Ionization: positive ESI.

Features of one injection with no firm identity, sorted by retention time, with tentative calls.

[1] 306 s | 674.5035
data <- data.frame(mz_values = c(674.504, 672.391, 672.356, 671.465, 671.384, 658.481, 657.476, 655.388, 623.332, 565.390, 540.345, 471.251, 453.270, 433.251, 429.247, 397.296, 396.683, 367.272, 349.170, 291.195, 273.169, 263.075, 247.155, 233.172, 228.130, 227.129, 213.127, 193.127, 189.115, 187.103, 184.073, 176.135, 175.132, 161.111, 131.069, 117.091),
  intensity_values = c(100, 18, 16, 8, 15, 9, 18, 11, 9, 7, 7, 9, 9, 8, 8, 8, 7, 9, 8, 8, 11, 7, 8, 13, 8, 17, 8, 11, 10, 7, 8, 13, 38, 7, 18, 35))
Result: Tentative composition C33H72NO12+. Another ion of the same compound would help confirm this.

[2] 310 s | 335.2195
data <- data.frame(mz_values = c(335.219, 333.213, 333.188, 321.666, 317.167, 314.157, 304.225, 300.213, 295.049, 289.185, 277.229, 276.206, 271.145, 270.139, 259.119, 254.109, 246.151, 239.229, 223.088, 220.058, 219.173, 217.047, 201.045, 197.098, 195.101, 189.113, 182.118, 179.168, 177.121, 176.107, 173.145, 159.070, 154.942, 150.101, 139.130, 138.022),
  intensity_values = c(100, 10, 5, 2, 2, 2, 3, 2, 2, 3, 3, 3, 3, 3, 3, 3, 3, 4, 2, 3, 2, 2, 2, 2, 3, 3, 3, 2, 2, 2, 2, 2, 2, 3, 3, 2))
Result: Tentative composition C18H32NaO4+. This scan alone may not settle the call.

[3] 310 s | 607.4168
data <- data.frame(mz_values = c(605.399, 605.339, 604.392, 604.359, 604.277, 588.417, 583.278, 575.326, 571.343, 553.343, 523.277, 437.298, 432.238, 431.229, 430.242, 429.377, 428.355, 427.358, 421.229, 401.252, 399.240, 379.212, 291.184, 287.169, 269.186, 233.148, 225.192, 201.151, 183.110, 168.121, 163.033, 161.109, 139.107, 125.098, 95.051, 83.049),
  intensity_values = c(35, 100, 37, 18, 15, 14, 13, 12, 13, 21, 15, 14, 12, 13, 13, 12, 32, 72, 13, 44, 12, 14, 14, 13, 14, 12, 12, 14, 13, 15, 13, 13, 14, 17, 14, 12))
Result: Tentative composition C35H59O8+. This scan alone may not settle the call. Some main peaks are unassigned, so the spectrum may be mixed.

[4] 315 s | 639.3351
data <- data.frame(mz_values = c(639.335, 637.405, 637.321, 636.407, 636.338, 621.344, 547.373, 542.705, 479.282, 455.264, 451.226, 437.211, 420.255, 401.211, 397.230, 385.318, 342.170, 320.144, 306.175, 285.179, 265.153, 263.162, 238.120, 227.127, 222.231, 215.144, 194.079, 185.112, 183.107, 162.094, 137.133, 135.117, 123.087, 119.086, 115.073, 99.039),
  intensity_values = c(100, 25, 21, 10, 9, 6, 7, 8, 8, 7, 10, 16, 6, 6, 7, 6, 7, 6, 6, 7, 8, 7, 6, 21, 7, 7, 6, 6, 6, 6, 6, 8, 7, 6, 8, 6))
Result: Tentative composition C31H52NaO12+. This scan alone may not settle the call.

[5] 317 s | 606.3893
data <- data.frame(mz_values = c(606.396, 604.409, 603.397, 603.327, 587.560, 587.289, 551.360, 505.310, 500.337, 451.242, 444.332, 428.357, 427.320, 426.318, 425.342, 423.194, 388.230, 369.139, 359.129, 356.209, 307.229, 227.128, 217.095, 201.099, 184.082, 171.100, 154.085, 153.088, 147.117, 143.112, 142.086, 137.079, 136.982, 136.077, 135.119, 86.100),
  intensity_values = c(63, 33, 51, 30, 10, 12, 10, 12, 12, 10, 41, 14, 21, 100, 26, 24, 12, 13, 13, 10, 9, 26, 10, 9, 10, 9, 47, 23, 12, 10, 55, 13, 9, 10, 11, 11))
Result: Low-mass fragments fit 142.086 C7H12NO2+.

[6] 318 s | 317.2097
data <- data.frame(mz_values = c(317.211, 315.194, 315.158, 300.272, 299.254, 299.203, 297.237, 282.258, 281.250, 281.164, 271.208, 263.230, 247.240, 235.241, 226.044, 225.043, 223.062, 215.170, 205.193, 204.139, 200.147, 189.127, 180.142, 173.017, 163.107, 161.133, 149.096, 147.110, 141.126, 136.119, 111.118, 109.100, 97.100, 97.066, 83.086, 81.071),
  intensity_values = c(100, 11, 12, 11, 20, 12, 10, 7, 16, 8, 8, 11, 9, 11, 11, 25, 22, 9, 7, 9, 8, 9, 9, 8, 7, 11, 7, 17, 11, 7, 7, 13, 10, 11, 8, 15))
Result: Composition C20H29O3+; not identified further. This scan alone may not settle the call.

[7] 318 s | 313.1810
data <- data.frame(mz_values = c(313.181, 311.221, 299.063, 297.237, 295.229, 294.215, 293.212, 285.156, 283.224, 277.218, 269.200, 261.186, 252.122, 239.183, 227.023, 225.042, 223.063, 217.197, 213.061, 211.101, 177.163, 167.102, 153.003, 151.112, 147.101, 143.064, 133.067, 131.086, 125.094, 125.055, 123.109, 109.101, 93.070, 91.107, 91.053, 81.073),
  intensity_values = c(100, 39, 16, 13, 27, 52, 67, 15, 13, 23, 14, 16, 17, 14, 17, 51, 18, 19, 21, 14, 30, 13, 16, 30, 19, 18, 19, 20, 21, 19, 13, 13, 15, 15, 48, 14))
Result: Tentative composition C20H25O3+. This scan alone may not settle the call. Some main peaks are unassigned, so the spectrum may be mixed.

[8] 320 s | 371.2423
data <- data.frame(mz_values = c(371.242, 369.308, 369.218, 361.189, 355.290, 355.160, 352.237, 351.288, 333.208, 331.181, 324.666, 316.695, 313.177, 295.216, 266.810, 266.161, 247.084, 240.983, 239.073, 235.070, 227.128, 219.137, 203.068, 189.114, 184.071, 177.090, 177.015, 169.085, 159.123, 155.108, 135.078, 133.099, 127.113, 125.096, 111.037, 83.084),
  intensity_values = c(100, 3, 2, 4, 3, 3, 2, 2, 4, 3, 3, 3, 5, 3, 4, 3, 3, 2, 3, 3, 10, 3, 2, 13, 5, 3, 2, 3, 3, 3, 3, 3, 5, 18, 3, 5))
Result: Tentative composition C20H35O6+. This scan alone may not settle the call.

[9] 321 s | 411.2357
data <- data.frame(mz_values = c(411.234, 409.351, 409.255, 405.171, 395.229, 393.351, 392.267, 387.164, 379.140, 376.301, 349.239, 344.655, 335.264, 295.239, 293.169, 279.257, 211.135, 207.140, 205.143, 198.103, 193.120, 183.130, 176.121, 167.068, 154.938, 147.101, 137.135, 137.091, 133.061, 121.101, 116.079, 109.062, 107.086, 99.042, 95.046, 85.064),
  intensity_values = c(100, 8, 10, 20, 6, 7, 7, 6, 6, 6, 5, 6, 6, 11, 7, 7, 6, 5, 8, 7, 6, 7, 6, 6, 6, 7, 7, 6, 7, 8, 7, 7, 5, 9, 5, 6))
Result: Low-mass fragments fit 121.101 C9H13+, 107.086 C8H11+.

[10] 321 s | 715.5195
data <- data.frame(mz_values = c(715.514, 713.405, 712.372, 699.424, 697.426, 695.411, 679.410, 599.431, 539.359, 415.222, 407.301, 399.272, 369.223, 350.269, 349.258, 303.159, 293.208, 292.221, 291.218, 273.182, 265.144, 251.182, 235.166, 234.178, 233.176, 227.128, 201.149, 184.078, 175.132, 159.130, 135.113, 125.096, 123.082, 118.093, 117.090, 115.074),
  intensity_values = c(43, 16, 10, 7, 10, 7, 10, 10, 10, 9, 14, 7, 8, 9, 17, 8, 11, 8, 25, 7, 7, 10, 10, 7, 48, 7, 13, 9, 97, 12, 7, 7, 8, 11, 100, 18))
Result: [M+H]+ of C36H74O13, probably PPG (12), CC(O)COC(C)COC(C)COC(C)COC(C)COC(C)COC(C)COC(C)COC(C)COC(C)COC(C)COC(C)CO. This scan alone may not settle the call.
Possible structures for C36H74O13 [M+H]+ (probability): PPG (12), CC(O)COC(C)COC(C)COC(C)COC(C)COC(C)COC(C)COC(C)COC(C)COC(C)COC(C)COC(C)CO (79%); something else (21%)
Fragment ions: m/z 117.090 C6H13O2+; m/z 125.096 C8H13O+; m/z 175.132 C9H19O3+; m/z 201.149 C11H21O3+; m/z 227.128 C12H19O4+; m/z 265.144 C15H21O4+; m/z 303.159 C18H23O4+; m/z 349.258 C18H37O6+; m/z 407.301 C21H43O7+; m/z 715.514 precursor

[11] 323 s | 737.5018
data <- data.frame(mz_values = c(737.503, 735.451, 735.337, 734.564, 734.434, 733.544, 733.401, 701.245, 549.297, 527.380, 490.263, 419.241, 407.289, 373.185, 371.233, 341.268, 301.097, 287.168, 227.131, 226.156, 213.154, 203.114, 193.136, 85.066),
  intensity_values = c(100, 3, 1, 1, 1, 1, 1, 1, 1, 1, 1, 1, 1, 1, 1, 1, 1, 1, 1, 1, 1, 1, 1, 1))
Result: Tentative composition C36H74NaO13+. Another ion of the same compound would help confirm this.

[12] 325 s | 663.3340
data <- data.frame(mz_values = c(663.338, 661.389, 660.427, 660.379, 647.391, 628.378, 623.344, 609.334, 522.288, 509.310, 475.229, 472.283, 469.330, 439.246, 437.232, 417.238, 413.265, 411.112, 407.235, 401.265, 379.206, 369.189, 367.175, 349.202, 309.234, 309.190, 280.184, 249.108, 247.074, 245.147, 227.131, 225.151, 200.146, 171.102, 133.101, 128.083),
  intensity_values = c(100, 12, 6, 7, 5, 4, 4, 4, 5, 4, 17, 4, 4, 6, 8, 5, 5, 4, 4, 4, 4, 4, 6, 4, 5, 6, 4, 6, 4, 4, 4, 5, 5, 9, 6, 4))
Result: Low-mass fragments fit 171.102 C9H15O3+, 133.101 C10H13+.

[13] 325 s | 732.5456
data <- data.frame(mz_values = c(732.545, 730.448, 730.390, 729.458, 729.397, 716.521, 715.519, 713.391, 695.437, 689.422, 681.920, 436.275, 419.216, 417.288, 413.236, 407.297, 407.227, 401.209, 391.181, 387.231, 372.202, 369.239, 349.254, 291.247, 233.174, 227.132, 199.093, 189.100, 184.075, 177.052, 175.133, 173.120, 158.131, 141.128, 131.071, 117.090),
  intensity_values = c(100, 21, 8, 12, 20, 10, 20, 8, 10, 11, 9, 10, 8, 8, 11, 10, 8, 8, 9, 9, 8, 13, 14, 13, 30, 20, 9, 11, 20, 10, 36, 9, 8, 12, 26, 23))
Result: Mass differences fit NH3 to 715.519.

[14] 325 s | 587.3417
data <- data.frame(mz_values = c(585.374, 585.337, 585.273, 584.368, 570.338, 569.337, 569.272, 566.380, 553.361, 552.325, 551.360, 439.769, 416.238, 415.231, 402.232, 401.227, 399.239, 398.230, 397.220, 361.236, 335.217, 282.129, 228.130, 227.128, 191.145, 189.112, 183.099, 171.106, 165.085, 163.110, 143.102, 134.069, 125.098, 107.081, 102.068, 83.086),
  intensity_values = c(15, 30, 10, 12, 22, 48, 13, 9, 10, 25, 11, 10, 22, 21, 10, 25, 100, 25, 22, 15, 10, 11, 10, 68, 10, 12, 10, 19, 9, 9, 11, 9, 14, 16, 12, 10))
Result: Tentative composition C30H51O11+.

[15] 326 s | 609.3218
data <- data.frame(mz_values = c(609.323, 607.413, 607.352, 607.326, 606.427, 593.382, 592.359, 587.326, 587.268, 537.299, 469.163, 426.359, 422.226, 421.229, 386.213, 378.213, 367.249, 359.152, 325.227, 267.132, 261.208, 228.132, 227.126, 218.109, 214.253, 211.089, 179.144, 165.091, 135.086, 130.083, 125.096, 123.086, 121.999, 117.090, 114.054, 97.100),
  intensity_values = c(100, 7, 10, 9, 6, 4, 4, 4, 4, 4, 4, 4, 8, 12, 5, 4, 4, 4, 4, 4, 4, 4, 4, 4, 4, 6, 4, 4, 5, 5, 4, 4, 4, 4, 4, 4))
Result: Tentative composition C30H50NaO11+. Another ion of the same compound would help confirm this.
